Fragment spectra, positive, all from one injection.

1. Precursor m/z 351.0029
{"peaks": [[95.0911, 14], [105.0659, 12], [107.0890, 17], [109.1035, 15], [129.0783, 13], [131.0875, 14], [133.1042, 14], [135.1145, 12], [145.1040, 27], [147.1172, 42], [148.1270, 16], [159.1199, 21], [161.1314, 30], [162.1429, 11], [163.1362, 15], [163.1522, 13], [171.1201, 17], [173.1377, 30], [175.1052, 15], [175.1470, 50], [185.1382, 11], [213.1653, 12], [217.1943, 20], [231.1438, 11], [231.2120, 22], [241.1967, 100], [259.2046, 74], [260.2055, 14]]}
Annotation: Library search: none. Formula: undetermined. Small ions: 147.1172 C11H15+, 105.0659 C3H9N2O2+. Retention time: 5.3 min.

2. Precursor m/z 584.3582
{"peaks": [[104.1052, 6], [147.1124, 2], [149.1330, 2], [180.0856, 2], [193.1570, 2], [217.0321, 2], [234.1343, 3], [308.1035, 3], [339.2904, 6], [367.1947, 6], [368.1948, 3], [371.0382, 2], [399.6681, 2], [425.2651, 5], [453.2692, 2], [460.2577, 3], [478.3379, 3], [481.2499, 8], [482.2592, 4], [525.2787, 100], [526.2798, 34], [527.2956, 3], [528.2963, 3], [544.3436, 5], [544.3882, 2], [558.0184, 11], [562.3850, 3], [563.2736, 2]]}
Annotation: Best ion formula, uncertain: C32H51NNaO7+. Another ion of the same compound would help confirm this. Retention time: 6.0 min.

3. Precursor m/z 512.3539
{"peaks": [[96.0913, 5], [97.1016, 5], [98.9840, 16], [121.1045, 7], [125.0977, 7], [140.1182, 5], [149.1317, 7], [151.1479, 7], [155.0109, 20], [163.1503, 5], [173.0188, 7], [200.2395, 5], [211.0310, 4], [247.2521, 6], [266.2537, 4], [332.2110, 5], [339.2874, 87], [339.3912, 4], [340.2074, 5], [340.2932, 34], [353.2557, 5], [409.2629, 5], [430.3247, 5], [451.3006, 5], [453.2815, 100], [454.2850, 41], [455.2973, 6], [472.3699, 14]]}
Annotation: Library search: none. Formula: undetermined. Losses from the precursor: C3H9N to 453.2815. Small ions: 151.1479 C11H19+. Retention time: 6.2 min.

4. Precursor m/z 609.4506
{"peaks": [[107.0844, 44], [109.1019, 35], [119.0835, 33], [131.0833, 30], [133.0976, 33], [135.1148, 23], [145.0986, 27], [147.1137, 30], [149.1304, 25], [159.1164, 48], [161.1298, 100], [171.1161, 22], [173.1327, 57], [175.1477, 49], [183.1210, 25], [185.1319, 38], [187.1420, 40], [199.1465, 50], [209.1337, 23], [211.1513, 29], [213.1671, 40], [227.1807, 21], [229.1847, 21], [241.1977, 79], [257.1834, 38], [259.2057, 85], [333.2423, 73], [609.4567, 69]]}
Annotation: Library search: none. Formula: undetermined. Small ions: 173.1327 C13H17+, 159.1164 C12H15+, 133.0976 C5H13N2O2+. Retention time: 8.3 min.

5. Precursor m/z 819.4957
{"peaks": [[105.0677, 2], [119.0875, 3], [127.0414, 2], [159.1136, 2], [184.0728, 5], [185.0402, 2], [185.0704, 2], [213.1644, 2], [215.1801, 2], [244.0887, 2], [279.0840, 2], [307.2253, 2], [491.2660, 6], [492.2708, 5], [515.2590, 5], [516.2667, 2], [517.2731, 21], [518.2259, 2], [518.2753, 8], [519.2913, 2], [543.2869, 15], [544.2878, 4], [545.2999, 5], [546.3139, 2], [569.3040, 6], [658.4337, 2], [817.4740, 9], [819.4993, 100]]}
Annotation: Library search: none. Formula: undetermined. Retention time: 8.5 min.

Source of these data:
Organism listed for the study: Coral
Acquired on: Q Exactive
Data set: Coral Organelles
MassIVE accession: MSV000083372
